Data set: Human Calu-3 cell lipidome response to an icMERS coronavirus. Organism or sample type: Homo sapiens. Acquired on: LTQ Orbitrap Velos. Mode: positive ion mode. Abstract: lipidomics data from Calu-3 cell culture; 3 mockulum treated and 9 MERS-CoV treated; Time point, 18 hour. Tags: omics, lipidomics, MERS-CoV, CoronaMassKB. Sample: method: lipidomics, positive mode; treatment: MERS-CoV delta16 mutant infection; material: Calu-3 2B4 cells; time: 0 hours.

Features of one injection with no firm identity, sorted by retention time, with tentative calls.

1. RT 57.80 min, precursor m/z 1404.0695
91.0146[5%] 106.9093[4%] 121.0997[8%] 135.1168[7%](C10H15+) 162.8759[4%] 215.0801[4%](C12H11N2O2+)
215.2024[5%] 279.2661[6%](C19H35O+) 339.2880[100%](C21H39O3+) 340.2914[33%] 364.2599[19%](C18H39NO4P+) 426.4404[4%]
460.3147[5%] 790.7008[5%] 1160.6725[5%]
ID: Probably PE O-34:2, C39H76NO7P, as [2M+H]+. This ion alone may not settle the call. (p = 0.89)

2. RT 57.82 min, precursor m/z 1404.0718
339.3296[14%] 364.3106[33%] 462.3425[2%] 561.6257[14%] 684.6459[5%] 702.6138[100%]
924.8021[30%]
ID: Composition C78H153N2O14P2+; not identified further. This ion alone may not settle the call. Some main peaks are unassigned, so the spectrum may be mixed.

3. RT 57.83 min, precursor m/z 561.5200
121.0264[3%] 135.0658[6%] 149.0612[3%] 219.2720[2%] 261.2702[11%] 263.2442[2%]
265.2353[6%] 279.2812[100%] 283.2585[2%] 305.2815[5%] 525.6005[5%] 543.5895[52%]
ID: Tentative composition C37H69O3+. This scan alone may not settle the call. Some main peaks are unassigned, so the spectrum may be mixed.

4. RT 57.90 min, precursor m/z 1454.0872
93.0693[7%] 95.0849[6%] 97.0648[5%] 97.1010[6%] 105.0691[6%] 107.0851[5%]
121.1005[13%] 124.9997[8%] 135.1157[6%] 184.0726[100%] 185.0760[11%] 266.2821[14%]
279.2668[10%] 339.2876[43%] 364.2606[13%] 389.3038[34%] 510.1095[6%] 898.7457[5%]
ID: Low-mass fragments fit 121.1005 C9H13+, 107.0851 C8H11+, 105.0691 C8H9+, 97.1010 C7H13+, 97.0648 C6H9O+, 95.0849 C7H11+, 93.0693 C7H9+.

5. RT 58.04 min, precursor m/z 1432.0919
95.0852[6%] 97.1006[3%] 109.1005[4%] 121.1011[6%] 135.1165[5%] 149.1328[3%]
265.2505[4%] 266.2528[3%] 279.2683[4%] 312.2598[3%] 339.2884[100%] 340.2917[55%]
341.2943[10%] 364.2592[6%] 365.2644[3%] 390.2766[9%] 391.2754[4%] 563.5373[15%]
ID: Low-mass fragments fit 121.1011 C9H13+, 95.0852 C7H11+.

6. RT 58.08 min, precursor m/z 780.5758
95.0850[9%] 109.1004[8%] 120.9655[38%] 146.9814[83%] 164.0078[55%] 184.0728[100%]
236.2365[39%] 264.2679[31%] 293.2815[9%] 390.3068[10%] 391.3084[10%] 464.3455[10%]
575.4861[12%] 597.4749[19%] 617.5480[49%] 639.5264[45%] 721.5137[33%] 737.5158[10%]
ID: Tentative composition C45H81NO7P+. What was isolated is the M+2 isotope of that ion. (p = 0.54)

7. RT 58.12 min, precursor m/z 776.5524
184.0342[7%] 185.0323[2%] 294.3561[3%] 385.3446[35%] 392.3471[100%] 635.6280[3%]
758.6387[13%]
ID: Composition C45H79NO7P+; not identified further. This scan alone may not settle the call.

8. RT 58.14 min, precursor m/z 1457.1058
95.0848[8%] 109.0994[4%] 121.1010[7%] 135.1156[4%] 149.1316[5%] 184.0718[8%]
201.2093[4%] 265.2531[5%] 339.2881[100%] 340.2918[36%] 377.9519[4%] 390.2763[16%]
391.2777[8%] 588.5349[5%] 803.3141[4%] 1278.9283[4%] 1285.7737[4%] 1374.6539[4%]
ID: Low-mass fragments fit 121.1010 C9H13+, 95.0848 C7H11+.

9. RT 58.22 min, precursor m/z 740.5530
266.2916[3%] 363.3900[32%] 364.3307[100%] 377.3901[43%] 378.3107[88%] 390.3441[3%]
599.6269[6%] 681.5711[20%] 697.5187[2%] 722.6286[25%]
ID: Composition C42H79NO7P+; not identified further. This scan alone may not settle the call.

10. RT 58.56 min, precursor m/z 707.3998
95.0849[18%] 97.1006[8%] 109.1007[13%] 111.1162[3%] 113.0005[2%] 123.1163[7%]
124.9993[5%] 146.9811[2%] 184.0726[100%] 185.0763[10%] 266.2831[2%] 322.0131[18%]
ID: Low-mass fragments fit 123.1163 C9H15+, 109.1007 C8H13+, 97.1006 C7H13+, 95.0849 C7H11+.

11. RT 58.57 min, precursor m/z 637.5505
91.0537[11%](C7H7+) 93.0693[19%](C7H9+) 95.0849[29%](C7H11+) 97.0642[16%](C6H9O+) 97.1006[14%](C7H13+) 105.0692[7%](C8H9+)
107.0850[15%](C8H11+) 109.1007[17%](C8H13+) 117.0694[7%](C9H9+) 119.0850[8%](C9H11+) 121.1007[23%](C9H13+) 123.1161[7%](C9H15+)
131.0851[10%](C10H11+) 135.1163[18%](C10H15+) 307.2985[100%](C21H39O+) 311.2366[7%](C22H31O+) 619.5438[7%](C43H71O2+ (H2O lost)) 637.5533[48%](C43H73O3+ precursor)
ID: Tentative composition C43H73O3+.

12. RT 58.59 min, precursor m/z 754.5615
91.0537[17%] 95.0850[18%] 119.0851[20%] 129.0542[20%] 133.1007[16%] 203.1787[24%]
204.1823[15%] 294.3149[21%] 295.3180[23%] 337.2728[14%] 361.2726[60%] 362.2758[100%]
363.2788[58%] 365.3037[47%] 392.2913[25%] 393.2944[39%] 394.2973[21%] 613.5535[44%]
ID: Low-mass fragments fit 133.1007 C10H13+, 129.0542 C6H9O3+, 119.0851 C9H11+, 95.0850 C7H11+, 91.0537 C7H7+.

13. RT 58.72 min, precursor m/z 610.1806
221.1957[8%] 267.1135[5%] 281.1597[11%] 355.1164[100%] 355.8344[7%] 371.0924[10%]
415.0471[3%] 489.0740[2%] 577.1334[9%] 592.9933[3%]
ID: Likely siloxane background ion. This scan alone may not settle the call. (p = 0.93)

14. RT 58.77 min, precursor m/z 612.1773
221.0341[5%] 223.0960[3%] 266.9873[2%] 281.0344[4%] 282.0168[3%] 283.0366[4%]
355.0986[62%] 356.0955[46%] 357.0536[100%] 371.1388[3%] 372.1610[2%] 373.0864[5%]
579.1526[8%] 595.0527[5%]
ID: Likely siloxane background ion. This scan alone may not settle the call. (p = 0.92)

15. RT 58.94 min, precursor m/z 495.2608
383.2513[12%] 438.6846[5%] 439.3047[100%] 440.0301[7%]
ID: Composition C30H40O4P+; not identified further. This scan alone may not settle the call. Some main peaks are unassigned, so the spectrum may be mixed.

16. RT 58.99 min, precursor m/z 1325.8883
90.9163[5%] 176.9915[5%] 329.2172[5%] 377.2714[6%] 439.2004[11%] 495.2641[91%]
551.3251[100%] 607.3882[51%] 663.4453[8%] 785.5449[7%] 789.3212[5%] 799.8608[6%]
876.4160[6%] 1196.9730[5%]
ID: Tentative composition C84H127O8P2+. This ion alone may not settle the call. Some main peaks are unassigned, so the spectrum may be mixed.

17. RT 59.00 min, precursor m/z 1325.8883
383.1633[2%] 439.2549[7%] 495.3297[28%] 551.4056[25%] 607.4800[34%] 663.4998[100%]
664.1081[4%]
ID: Tentative composition C84H127O8P2+. This ion alone may not settle the call. Some main peaks are unassigned, so the spectrum may be mixed.

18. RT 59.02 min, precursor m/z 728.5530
337.2923[23%] 339.3251[7%](C22H43O2+) 364.3091[53%] 365.3231[19%] 390.3020[32%] 392.3134[100%](C24H42NO3+)
587.5741[3%] 710.6258[22%]
ID: Tentative composition C41H79NO7P+. (p = 0.64)

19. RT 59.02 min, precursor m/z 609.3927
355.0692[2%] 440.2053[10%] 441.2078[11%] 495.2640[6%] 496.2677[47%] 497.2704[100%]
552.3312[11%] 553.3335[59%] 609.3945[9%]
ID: Tentative composition C38H56O4P+. What was isolated is the M+2 isotope of that ion.

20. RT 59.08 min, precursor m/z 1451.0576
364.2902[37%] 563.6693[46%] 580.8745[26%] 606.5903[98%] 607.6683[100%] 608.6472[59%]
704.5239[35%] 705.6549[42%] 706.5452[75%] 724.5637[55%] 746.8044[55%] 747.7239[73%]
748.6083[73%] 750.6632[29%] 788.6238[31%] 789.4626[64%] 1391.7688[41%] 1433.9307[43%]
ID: Tentative composition C79H154NO17P2+. This scan alone may not settle the call. Some main peaks are unassigned, so the spectrum may be mixed.

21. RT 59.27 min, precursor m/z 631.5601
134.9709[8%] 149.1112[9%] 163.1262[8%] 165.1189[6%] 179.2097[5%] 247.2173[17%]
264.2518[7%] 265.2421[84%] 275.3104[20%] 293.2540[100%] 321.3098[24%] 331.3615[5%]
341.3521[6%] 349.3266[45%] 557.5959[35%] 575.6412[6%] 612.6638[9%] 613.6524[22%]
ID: Tentative composition C41H75O4+. This scan alone may not settle the call.

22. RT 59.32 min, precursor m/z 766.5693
184.0023[2%] 361.3104[23%](C24H41O2+) 378.3169[15%] 389.3389[6%](C26H45O2+) 392.3183[5%] 406.3340[100%]
406.9523[2%] 625.5950[6%] 668.5504[4%] 707.5601[17%](C42H78NO5P+•) 748.6212[15%]
ID: Tentative composition C44H81NO7P+. Class: Glycerophospholipids. This scan alone may not settle the call. (p = 0.84)

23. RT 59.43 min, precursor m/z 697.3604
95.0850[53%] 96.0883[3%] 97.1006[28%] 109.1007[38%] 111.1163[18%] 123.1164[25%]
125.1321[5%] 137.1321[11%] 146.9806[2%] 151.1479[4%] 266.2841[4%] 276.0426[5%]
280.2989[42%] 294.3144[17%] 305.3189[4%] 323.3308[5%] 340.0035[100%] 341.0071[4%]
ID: Low-mass fragments fit 137.1321 C10H17+, 125.1321 C9H17+, 123.1164 C9H15+, 111.1163 C8H15+, 109.1007 C8H13+, 97.1006 C7H13+, 95.0850 C7H11+.

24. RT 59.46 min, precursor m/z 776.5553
120.9656[21%] 145.9973[7%] 164.0079[55%] 184.0727[80%](C5H15NO4P+) 185.0764[5%] 307.2985[8%](C21H39O+)
414.2732[16%] 445.2677[3%] 465.2357[16%] 483.2457[5%] 613.5533[15%](C41H73O3+) 614.5579[3%]
635.5355[29%] 636.5393[6%] 653.5457[5%](C43H73O4+) 733.5115[100%](C43H74O7P+ (C2H5N lost)) 734.5144[20%] 776.5513[34%](C45H79NO7P+ precursor)
ID: Tentative composition C45H79NO7P+. This scan alone may not settle the call. (p = 0.69)

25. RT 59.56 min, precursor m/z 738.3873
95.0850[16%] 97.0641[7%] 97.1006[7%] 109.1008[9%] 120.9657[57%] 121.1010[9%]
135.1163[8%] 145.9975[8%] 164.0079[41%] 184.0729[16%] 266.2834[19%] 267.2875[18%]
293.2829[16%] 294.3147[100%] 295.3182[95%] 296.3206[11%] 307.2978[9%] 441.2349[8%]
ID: Low-mass fragments fit 135.1163 C10H15+, 121.1010 C9H13+, 109.1008 C8H13+, 97.1006 C7H13+, 95.0850 C7H11+.
